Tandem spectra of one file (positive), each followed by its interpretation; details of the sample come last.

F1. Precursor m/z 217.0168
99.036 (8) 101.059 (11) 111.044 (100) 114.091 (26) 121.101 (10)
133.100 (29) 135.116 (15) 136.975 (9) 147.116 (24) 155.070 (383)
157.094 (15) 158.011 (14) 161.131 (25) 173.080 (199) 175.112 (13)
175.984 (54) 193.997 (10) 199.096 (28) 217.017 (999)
Unknown. RT 1305 s.

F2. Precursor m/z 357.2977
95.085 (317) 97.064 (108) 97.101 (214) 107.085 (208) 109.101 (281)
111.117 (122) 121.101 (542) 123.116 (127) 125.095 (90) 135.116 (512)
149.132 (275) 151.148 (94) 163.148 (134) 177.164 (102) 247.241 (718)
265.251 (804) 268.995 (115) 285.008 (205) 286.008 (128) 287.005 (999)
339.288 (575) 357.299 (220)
Composition C21H41O4+; not identified further. Class: Glycerolipids. (p = 1.00). RT 1321 s.
Peak assignments: 357.299 = C21H41O4+ precursor; 339.288 = C21H39O3+ (loss of H2O); 265.251 = C18H33O+ (loss of C3H8O3); 247.241 = C18H31+; 177.164 = C13H21+; 163.148 = C12H19+; 151.148 = C11H19+; 149.132 = C11H17+; 135.116 = C10H15+; 125.095 = C8H13O+; 123.116 = C9H15+; 121.101 = C9H13+; 111.117 = C8H15+; 109.101 = C8H13+; 107.085 = C8H11+; 97.101 = C7H13+; 97.064 = C6H9O+; 95.085 = C7H11+

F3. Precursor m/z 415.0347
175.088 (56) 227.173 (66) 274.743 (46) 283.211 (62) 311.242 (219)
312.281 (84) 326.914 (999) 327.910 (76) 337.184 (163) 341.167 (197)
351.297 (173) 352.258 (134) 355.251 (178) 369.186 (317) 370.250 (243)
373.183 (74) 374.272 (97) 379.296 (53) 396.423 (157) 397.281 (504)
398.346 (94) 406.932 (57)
Likely inorganic or metal-containing ion. A better scan would help confirm this. (p = 0.78). RT 1311 s.

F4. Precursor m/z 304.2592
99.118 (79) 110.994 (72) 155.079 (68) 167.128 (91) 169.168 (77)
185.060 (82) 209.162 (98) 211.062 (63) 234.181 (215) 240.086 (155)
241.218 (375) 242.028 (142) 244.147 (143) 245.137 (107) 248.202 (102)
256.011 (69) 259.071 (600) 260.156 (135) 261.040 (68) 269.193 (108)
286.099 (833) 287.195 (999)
Composition C18H35NNaO+; not identified further. This ion alone may not settle the call. Some main peaks are unassigned, so the spectrum may be mixed. RT 1305 s.

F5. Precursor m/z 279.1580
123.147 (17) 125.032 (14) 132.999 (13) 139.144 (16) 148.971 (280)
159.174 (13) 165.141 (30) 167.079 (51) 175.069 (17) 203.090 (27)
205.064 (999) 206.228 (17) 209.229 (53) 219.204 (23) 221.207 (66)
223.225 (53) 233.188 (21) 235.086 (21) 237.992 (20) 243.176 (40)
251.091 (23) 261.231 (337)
Composition C16H23O4+; not identified further. A better scan would help confirm this. Some main peaks are unassigned, so the spectrum may be mixed. RT 1315 s.

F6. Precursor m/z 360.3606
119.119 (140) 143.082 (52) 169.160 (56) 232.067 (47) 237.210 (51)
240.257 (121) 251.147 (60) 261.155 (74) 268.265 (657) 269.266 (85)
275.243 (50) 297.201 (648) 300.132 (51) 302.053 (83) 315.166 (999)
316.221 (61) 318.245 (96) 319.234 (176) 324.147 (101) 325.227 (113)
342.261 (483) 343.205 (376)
Composition C25H46N+; not identified further. A better scan would help confirm this. RT 1320 s.

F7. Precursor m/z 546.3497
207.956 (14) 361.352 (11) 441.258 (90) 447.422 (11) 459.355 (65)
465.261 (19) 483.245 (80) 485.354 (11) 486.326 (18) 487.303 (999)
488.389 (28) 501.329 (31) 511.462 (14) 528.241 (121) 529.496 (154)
Likely the lipid LPC 18:0 (C26H54NO7P, [M+Na]+). A better scan would help confirm this. (p = 0.88). RT 1319 s.

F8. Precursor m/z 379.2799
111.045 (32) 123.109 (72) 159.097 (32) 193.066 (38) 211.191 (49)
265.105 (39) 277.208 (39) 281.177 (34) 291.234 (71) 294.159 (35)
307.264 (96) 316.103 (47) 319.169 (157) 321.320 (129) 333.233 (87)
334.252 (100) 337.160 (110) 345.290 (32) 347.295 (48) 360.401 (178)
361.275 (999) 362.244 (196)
Ion formula probably C21H40NaO4+. This ion alone may not settle the call. Some main peaks are unassigned, so the spectrum may be mixed. RT 1321 s.

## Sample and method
Sample origin: Mus musculus
Mass spectrometer: LTQ Orbitrap Velos Pro
Time: 2 days
Material: lung
Method: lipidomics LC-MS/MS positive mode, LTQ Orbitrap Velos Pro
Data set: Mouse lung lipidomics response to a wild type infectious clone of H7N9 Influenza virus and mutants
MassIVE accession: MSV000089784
